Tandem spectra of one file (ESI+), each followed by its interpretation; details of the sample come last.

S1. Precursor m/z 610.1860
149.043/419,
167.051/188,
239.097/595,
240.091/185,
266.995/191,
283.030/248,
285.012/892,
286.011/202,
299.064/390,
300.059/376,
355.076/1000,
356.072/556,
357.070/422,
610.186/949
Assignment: Likely siloxane background ion. This scan alone may not settle the call. Elutes at 858 s.

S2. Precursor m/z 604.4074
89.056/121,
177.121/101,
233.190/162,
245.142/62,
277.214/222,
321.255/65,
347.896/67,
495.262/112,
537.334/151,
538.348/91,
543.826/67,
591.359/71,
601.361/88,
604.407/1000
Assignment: Ion formula probably C28H62NO10S+. The call may need more than this one scan. Elutes at 869 s.

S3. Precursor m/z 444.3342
89.056/144,
121.062/179,
133.086/155,
165.091/107 C10H13O2+,
209.117/42 C12H17O3+,
221.140/35,
233.192/171,
277.219/102,
315.183/676,
316.188/115,
427.307/1000 C24H43O6+ (loss of NH3),
428.314/174,
429.312/60,
444.334/366 precursor
Assignment: Likely CC(C)(C)CC(C)(C)c1ccc(OCCOCCOCCOCCOCCO)cc1 (C24H42O6, [M+NH4]+). Elutes at 861 s.
Chance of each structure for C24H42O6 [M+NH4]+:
- CC(C)(C)CC(C)(C)c1ccc(OCCOCCOCCOCCOCCO)cc1 0.75
- CCCCCC(C)(C)c1ccc(OCCOCCOCCOCCOCCO)cc1 0.05
- not listed 0.20

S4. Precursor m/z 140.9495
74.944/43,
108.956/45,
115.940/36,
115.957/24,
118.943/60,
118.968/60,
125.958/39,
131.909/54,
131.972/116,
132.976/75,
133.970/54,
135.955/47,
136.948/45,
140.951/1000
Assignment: Likely inorganic or metal-containing ion. This scan alone may not settle the call. Elutes at 888 s.

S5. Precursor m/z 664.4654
87.040/24,
89.056/82,
121.062/43,
133.085/91 C6H13O3+,
147.078/39 C10H11O+,
165.091/36 C10H13O2+,
177.112/36 C8H17O4+,
233.190/144 C16H25O+,
277.218/130,
278.220/30,
647.440/166 C34H63O11+ (loss of NH3),
648.442/97,
649.444/24,
664.466/1000 precursor
Assignment: Tentatively Oxtoxynol-10, CC(C)(C)CC(C)(C)c1ccc(OCCOCCOCCOCCOCCOCCOCCOCCOCCOCCO)cc1 (C34H62O11, [M+NH4]+). Elutes at 854 s.
Chance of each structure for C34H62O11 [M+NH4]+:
- Oxtoxynol-10, CC(C)(C)CC(C)(C)c1ccc(OCCOCCOCCOCCOCCOCCOCCOCCOCCOCCO)cc1 0.59
- CCCCCCCCc1ccc(OCCOCCOCCOCCOCCOCCOCCOCCOCCOCCO)cc1 0.10
- CCCCCC(C)(C)c1ccc(OCCOCCOCCOCCOCCOCCOCCOCCOCCOCCO)cc1 0.04
- not listed 0.27

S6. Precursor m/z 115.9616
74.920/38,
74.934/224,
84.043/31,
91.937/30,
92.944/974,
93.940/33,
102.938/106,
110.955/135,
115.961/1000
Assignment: Likely inorganic or metal-containing ion. Elutes at 880 s.

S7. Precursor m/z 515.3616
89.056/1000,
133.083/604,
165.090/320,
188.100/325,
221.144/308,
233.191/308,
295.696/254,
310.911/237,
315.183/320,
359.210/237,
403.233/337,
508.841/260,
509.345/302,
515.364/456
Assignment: Ion formula probably C28H51O8+. This scan alone may not settle the call. Some main peaks are unassigned, so the spectrum may be mixed. Elutes at 868 s.

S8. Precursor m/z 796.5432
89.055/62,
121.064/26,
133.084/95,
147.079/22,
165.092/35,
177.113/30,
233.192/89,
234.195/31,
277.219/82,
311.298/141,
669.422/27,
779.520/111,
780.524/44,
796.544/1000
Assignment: Ion formula probably C40H78NO14+. Elutes at 863 s.

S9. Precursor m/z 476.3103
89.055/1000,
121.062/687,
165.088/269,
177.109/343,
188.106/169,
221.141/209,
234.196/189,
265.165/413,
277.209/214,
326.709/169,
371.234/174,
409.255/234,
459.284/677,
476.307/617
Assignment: Ion formula probably C20H46NO11+. This scan alone may not settle the call. Some main peaks are unassigned, so the spectrum may be mixed. Elutes at 879 s.

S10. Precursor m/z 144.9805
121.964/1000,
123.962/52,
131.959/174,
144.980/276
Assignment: Likely inorganic or metal-containing ion. This scan alone may not settle the call. Elutes at 857 s.

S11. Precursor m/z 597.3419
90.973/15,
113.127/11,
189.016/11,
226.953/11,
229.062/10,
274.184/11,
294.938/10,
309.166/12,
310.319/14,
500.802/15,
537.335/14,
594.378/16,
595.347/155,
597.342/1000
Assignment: The ion is C30H54KO9+. Another ion of the same compound would help confirm this. Elutes at 864 s.

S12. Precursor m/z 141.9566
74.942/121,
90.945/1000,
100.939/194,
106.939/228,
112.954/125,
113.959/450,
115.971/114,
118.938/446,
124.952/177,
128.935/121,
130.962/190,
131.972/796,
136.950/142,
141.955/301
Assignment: Likely inorganic or metal-containing ion. Elutes at 891 s.

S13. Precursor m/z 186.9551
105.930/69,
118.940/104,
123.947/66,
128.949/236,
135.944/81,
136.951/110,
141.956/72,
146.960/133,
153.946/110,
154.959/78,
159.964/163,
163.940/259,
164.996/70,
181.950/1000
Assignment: Likely inorganic or metal-containing ion. This scan alone may not settle the call. Elutes at 897 s.

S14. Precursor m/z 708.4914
89.056/95,
121.063/54,
133.084/105 C6H13O3+,
147.080/43 C10H11O+,
165.090/34 C10H13O2+,
177.111/51 C8H17O4+,
233.190/137 C16H25O+,
234.193/25,
277.219/102,
278.220/38,
691.467/161 C36H67O12+ (loss of NH3),
692.469/62,
693.468/30,
708.492/1000 precursor
Assignment: Tentatively Octoxynol-11, CC(C)(C)CC(C)(C)c1ccc(OCCOCCOCCOCCOCCOCCOCCOCCOCCOCCOCCO)cc1 (C36H66O12, [M+NH4]+). Elutes at 858 s.
Chance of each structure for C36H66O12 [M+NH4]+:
- Octoxynol-11, CC(C)(C)CC(C)(C)c1ccc(OCCOCCOCCOCCOCCOCCOCCOCCOCCOCCOCCO)cc1 0.51
- CCCCCCCCc1ccc(OCCOCCOCCOCCOCCOCCOCCOCCOCCOCCOCCO)cc1 0.11
- not listed 0.38

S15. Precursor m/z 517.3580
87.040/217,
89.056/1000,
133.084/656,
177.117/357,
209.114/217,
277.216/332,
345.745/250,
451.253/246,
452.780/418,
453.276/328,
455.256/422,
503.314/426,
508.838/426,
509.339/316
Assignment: Ion formula probably C28H51O8+. What was isolated is the M+2 isotope of that ion. Elutes at 876 s.

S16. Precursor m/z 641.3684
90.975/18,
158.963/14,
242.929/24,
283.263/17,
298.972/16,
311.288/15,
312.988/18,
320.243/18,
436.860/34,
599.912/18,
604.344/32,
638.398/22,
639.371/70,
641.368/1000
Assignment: Ion formula probably C32H58KO10+. Another ion of the same compound would help confirm this. Elutes at 876 s.

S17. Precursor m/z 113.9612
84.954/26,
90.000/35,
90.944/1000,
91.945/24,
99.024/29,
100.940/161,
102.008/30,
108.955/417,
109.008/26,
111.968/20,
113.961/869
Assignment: Likely inorganic or metal-containing ion. Elutes at 890 s.

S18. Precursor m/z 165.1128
81.038/17,
82.044/22,
84.053/19,
107.058/144,
123.962/22,
124.085/83 C6H10N3+ (loss of C2H3N),
125.081/12,
146.071/16,
148.086/340 C8H10N3+ (loss of NH3),
149.086/26,
165.113/1000 precursor
Assignment: C8H13N4+; most likely C8H12N4 as [M+H]+. No structure assigned. This scan alone may not settle the call. Elutes at 878 s.

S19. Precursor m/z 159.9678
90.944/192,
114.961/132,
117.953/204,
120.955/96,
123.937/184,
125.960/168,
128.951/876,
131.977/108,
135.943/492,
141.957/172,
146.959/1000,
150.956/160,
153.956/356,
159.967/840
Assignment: Likely inorganic or metal-containing ion. Elutes at 894 s.

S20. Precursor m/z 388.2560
90.057/93,
133.085/271,
161.128/71 C7H17N2O2+,
177.116/89,
184.886/196,
239.150/75 C14H20N2Na+,
253.155/142,
313.153/78,
317.925/114,
319.169/82,
371.172/75,
371.226/1000 C20H32N2NaO3+ (loss of NH3),
386.260/110,
388.254/302 precursor
Assignment: Likely CCOC(=O)N1CCCC(N2CCC(C(=O)NC3(C)CCC3)CC2)CC1 (C20H35N3O3, [M+Na]+). Elutes at 856 s.
Chance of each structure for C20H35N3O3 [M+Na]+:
- CCOC(=O)N1CCCC(N2CCC(C(=O)NC3(C)CCC3)CC2)CC1 0.79
- not listed 0.21

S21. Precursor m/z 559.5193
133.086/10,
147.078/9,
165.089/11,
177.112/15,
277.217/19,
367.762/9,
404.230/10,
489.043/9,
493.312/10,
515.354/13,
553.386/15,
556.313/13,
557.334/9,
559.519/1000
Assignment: Ion formula probably C34H68N2NaO2+. Another ion of the same compound would help confirm this. Elutes at 854 s.

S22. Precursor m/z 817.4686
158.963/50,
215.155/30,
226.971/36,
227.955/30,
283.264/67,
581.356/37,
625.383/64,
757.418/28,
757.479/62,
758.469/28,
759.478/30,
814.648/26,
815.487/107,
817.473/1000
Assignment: The ion is C40H74KO14+. Another ion of the same compound would help confirm this. Elutes at 868 s.

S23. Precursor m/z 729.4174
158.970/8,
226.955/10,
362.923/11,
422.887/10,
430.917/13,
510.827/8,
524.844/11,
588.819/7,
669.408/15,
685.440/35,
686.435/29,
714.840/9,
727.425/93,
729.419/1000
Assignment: Ion formula probably C39H62NaO11+. This scan alone may not settle the call. Elutes at 872 s.

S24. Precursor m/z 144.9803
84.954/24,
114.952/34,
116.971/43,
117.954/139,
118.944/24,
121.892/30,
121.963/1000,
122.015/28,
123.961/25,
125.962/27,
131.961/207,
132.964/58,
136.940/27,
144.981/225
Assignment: Likely inorganic or metal-containing ion. Elutes at 883 s.

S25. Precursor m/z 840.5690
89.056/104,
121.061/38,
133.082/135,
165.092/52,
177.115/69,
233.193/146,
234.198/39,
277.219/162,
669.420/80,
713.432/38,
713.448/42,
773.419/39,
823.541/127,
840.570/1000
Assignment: The ion is C42H82NO15+. This scan alone may not settle the call. Elutes at 865 s.

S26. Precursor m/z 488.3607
89.056/67,
121.062/56,
133.084/136,
165.091/45 C10H13O2+,
177.113/77,
209.115/35,
233.191/107 C16H25O+,
277.218/112,
359.209/421,
360.210/72,
471.334/1000 C26H47O7+ (loss of NH3),
472.338/273,
473.340/59,
488.360/819 precursor
Assignment: Likely CC(C)(C)CC(C)(C)c1ccc(OCCOCCOCCOCCOCCOCCO)cc1 (C26H46O7, [M+NH4]+). Elutes at 860 s.
Chance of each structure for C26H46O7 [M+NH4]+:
- CC(C)(C)CC(C)(C)c1ccc(OCCOCCOCCOCCOCCOCCO)cc1 0.77
- not listed 0.23

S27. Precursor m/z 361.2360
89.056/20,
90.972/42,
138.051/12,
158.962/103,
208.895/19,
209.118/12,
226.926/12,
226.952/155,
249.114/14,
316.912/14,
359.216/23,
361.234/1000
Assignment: Ion formula probably C20H34NaO4+. This scan alone may not settle the call. Elutes at 871 s.

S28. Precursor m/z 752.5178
89.057/113,
121.064/66 C8H9O+,
133.084/111 C6H13O3+,
147.079/34 C10H11O+,
165.090/41 C10H13O2+,
177.109/31,
177.125/24 C12H17O+,
233.193/196,
234.192/32,
277.216/119 C18H29O2+,
278.217/32,
735.490/111 C38H71O13+ (loss of NH3),
736.498/48,
752.518/1000
Assignment: The ion is C38H74NO13+. Elutes at 860 s.

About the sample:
Organism or sample type: Citrus sinensis
MS platform: maXis 4G
Extract: ethanol (100%)
Material: leaf
Title: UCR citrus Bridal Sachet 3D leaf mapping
